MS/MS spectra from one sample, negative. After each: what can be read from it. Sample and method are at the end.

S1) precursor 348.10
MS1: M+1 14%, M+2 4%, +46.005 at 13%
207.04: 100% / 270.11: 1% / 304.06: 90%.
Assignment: Tentatively Ampicillin, CC1(C)SC2C(NC(=O)C(N)c3ccccc3)C(=O)N2C1C(=O)O or a related isomer (C16H19N3O4S, [M-H]-). This scan alone may not settle the call. Retention 31.9 min. CE 35.
Structure candidates for C16H19N3O4S [M-H]-, most likely first: Ampicillin, CC1(C)SC2C(NC(=O)C(N)c3ccccc3)C(=O)N2C1C(=O)O (68%); Penicillin T, CC1(C)SC2C(NC(=O)Cc3ccc(N)cc3)C(=O)N2C1C(=O)O (3%); other (29%)

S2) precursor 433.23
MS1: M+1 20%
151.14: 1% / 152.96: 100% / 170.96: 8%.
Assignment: Ion formula probably C21H38O7P-. This scan alone may not settle the call. Retention 32.8 min. CE 35.

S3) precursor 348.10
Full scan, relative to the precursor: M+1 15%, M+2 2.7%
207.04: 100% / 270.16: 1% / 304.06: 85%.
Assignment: Tentatively Ampicillin, CC1(C)SC2C(NC(=O)C(N)c3ccccc3)C(=O)N2C1C(=O)O or a related isomer (C16H19N3O4S, [M-H]-). This scan alone may not settle the call. Retention 32.8 min. CE 35.
Structure candidates for C16H19N3O4S [M-H]-, most likely first: Ampicillin, CC1(C)SC2C(NC(=O)C(N)c3ccccc3)C(=O)N2C1C(=O)O (56%); CC1(C)SC2CN(NC(=O)Cc3ccccc3)C(=O)N2C1C(=O)O (6%); Penicillin T, CC1(C)SC2C(NC(=O)Cc3ccc(N)cc3)C(=O)N2C1C(=O)O (6%); cephradine, CC1=C(C(=O)O)N2C(=O)C(NC(=O)C(N)C3=CCC=CC3)C2SC1 (4%); other (28%)

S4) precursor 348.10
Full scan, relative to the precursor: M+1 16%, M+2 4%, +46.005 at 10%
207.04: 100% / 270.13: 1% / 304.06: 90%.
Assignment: Tentatively Ampicillin, CC1(C)SC2C(NC(=O)C(N)c3ccccc3)C(=O)N2C1C(=O)O or a related isomer (C16H19N3O4S, [M-H]-). This scan alone may not settle the call. Retention 32.7 min. CE 35.
Structure candidates for C16H19N3O4S [M-H]-, most likely first: Ampicillin, CC1(C)SC2C(NC(=O)C(N)c3ccccc3)C(=O)N2C1C(=O)O (56%); CC1(C)SC2CN(NC(=O)Cc3ccccc3)C(=O)N2C1C(=O)O (6%); Penicillin T, CC1(C)SC2C(NC(=O)Cc3ccc(N)cc3)C(=O)N2C1C(=O)O (6%); cephradine, CC1=C(C(=O)O)N2C(=O)C(NC(=O)C(N)C3=CCC=CC3)C2SC1 (4%); other (28%)

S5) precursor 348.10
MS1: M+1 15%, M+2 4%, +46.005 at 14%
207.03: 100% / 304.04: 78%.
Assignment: Tentatively Ampicillin, CC1(C)SC2C(NC(=O)C(N)c3ccccc3)C(=O)N2C1C(=O)O or a related isomer (C16H19N3O4S, [M-H]-). This scan alone may not settle the call. Retention 32.1 min. CE 35.
Structure candidates for C16H19N3O4S [M-H]-, most likely first: Ampicillin, CC1(C)SC2C(NC(=O)C(N)c3ccccc3)C(=O)N2C1C(=O)O (68%); Penicillin T, CC1(C)SC2C(NC(=O)Cc3ccc(N)cc3)C(=O)N2C1C(=O)O (3%); other (29%)

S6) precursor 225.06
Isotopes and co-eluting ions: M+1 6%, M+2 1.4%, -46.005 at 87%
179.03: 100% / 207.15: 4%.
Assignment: Ion formula probably C7H13O8-. This scan alone may not settle the call. Retention 33.0 min. CE 35.

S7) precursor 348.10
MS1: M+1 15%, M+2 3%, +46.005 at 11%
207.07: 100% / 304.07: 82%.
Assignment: Tentatively Ampicillin, CC1(C)SC2C(NC(=O)C(N)c3ccccc3)C(=O)N2C1C(=O)O or a related isomer (C16H19N3O4S, [M-H]-). This scan alone may not settle the call. Retention 32.8 min. CE 35.
Structure candidates for C16H19N3O4S [M-H]-, most likely first: Ampicillin, CC1(C)SC2C(NC(=O)C(N)c3ccccc3)C(=O)N2C1C(=O)O (54%); Penicillin T, CC1(C)SC2C(NC(=O)Cc3ccc(N)cc3)C(=O)N2C1C(=O)O (4%); other (42%)

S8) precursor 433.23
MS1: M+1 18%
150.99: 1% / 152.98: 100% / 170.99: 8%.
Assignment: A weak lead: LPA 18:2, C21H39O7P, [M-H]-. This scan alone may not settle the call. Retention 33.0 min. CE 35.

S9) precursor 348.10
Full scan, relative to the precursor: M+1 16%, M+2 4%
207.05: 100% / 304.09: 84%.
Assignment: Tentatively Ampicillin, CC1(C)SC2C(NC(=O)C(N)c3ccccc3)C(=O)N2C1C(=O)O or a related isomer (C16H19N3O4S, [M-H]-). This scan alone may not settle the call. Retention 32.2 min. CE 35.
Structure candidates for C16H19N3O4S [M-H]-, most likely first: Ampicillin, CC1(C)SC2C(NC(=O)C(N)c3ccccc3)C(=O)N2C1C(=O)O (54%); Penicillin T, CC1(C)SC2C(NC(=O)Cc3ccc(N)cc3)C(=O)N2C1C(=O)O (3%); other (43%)

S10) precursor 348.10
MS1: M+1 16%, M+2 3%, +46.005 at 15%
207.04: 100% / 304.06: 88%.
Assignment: Tentatively Ampicillin, CC1(C)SC2C(NC(=O)C(N)c3ccccc3)C(=O)N2C1C(=O)O or a related isomer (C16H19N3O4S, [M-H]-). This scan alone may not settle the call. Retention 32.2 min. CE 35.
Structure candidates for C16H19N3O4S [M-H]-, most likely first: Ampicillin, CC1(C)SC2C(NC(=O)C(N)c3ccccc3)C(=O)N2C1C(=O)O (68%); Penicillin T, CC1(C)SC2C(NC(=O)Cc3ccc(N)cc3)C(=O)N2C1C(=O)O (3%); other (29%)

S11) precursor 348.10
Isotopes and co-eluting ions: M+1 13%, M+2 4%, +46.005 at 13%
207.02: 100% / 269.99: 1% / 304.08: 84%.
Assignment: Ion formula probably C16H18N3O4S-. This scan alone may not settle the call. Retention 33.0 min. CE 35.

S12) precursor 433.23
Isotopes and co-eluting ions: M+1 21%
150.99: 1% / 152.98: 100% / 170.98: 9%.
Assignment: Ion formula probably C21H38O7P-. This scan alone may not settle the call. Retention 32.0 min. CE 35.

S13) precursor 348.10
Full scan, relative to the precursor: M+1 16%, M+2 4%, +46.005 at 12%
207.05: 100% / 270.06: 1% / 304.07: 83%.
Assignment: Tentatively Ampicillin, CC1(C)SC2C(NC(=O)C(N)c3ccccc3)C(=O)N2C1C(=O)O or a related isomer (C16H19N3O4S, [M-H]-). This scan alone may not settle the call. Retention 32.6 min. CE 35.
Structure candidates for C16H19N3O4S [M-H]-, most likely first: Ampicillin, CC1(C)SC2C(NC(=O)C(N)c3ccccc3)C(=O)N2C1C(=O)O (56%); CC1(C)SC2CN(NC(=O)Cc3ccccc3)C(=O)N2C1C(=O)O (6%); Penicillin T, CC1(C)SC2C(NC(=O)Cc3ccc(N)cc3)C(=O)N2C1C(=O)O (6%); cephradine, CC1=C(C(=O)O)N2C(=O)C(NC(=O)C(N)C3=CCC=CC3)C2SC1 (4%); other (28%)

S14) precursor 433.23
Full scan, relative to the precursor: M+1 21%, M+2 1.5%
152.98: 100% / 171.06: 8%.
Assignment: Ion formula probably C21H38O7P-. This scan alone may not settle the call. Retention 31.9 min. CE 35.

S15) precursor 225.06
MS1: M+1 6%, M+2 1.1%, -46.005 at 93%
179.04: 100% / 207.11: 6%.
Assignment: Ion formula probably C7H13O8-. Retention 32.5 min. CE 35.

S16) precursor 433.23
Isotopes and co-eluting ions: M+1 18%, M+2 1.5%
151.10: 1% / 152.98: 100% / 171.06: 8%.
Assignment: Ion formula probably C21H38O7P-. This scan alone may not settle the call. Retention 32.8 min. CE 35.

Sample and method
Listed for the study as a whole: Jatropha curcas, blank sample
Instrument: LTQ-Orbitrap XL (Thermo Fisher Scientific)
Sample metadata: organism: Jatropha curcas; isolate: KDRI2022_SE15_JC0004; dev stage: stage 4
Project: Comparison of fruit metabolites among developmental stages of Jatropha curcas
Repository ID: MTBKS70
